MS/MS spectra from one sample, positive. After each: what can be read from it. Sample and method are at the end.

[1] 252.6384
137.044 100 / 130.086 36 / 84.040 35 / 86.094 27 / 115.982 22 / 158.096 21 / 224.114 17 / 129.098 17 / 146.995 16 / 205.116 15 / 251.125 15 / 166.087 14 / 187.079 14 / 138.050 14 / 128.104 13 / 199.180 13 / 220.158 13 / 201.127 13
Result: Unassigned. It comes off at 1.3 min.

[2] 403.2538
86.093 100 / 203.137 90 "C9H19N2O3+" / 271.139 69 "C11H19N4O4+" / 403.253 64 "C18H35N4O6+ (precursor)" / 173.128 63 "C8H17N2O2+" / 201.122 58 "C9H17N2O3+" / 120.079 53 "C8H10N+" / 215.136 48 "C10H19N2O3+" / 110.068 28 / 401.231 27 / 147.113 25 / 129.100 25 / 296.198 25 / 155.081 23 "C7H11N2O2+" / 401.728 23 / 186.089 23 "C10H10N4+•" / 183.112 22 "C9H15N2O2+" / 175.116 22
Result: Likely formula C18H34N4O6 ([M+H]+, ion C18H35N4O6+). A better scan would help confirm this. (p = 0.75). It comes off at 2.2 min.

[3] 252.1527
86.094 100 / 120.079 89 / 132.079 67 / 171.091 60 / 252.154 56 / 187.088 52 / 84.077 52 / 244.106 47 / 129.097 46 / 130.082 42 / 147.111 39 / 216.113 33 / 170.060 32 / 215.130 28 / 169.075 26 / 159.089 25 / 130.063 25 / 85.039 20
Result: Unknown. It comes off at 2.4 min.

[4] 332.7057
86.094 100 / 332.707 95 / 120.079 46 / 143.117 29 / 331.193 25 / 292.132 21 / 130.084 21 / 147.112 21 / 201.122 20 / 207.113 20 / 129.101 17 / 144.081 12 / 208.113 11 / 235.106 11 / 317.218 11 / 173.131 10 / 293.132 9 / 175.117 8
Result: Unassigned. It comes off at 2.9 min.

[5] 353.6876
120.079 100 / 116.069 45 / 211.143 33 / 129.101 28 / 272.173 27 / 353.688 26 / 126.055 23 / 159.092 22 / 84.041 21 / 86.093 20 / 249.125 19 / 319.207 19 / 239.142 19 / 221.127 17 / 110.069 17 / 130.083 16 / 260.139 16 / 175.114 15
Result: By mass alone: 126.055 C6H8NO2+. It comes off at 2.9 min.

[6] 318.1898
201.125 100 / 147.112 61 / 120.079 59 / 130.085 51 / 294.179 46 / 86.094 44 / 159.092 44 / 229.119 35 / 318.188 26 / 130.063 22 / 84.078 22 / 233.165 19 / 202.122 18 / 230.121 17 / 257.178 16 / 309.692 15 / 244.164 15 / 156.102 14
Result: Ion formula probably C15H28NO6+. This spectrum alone may not be enough to confirm it. Much of the strong signal is not assigned to this ion. It comes off at 3.0 min.

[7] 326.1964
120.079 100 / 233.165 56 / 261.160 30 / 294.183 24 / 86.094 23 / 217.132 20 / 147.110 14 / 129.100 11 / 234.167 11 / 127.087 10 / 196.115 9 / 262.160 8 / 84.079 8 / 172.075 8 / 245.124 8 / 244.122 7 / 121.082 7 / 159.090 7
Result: By mass alone: 159.090 C10H11N2+. It comes off at 3.0 min.

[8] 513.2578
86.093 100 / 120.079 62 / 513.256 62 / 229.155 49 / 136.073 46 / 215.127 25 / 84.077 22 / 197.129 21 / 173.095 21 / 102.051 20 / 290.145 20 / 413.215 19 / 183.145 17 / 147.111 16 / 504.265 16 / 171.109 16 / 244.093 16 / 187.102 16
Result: By mass alone: 147.111 C6H15N2O2+. It comes off at 3.3 min.

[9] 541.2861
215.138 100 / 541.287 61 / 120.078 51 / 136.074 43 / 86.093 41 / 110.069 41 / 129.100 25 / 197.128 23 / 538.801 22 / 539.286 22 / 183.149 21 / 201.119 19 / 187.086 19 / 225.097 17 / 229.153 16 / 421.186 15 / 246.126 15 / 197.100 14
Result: No confident match or formula. It comes off at 3.4 min.

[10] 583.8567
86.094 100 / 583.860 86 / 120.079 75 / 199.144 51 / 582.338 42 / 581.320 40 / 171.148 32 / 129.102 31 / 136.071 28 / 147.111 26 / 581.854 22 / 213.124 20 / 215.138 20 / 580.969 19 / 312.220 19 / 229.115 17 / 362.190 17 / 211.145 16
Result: By mass alone: 129.102 C6H13N2O+, 120.079 C8H10N+. It comes off at 4.0 min.

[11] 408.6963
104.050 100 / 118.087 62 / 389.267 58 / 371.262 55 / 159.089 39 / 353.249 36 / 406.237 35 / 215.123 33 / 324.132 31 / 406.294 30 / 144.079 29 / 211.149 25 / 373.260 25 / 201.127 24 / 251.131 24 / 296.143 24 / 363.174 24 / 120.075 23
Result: By mass alone: 144.079 C10H10N+. It comes off at 4.0 min.

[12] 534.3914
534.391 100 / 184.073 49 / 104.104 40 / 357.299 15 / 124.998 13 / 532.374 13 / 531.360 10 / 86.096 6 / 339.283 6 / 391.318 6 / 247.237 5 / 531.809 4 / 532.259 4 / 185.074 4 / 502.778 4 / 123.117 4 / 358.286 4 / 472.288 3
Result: Tentatively the lipid LPC O-20:2 (C28H56NO6P, [M+H]+). It comes off at 8.3 min.

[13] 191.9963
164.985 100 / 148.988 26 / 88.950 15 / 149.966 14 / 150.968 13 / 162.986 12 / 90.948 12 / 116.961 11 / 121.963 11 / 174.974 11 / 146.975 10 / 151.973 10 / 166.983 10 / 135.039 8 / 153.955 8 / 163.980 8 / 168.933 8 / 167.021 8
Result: Reads as inorganic or metal-containing ion. (p = 0.65). It comes off at 15.0 min.

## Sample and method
Source: Mus musculus
Mass spectrometer: maXis
Antibiotics: none
Health: NASH, HCC, no IgA
Treatment: high-fat diet
Material: feces
Extract: ethanol-water (9:1)
Strain: C57Bl/6
Genotype: Iga knockout
Method: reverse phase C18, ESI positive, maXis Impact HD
Time: 11 months
Data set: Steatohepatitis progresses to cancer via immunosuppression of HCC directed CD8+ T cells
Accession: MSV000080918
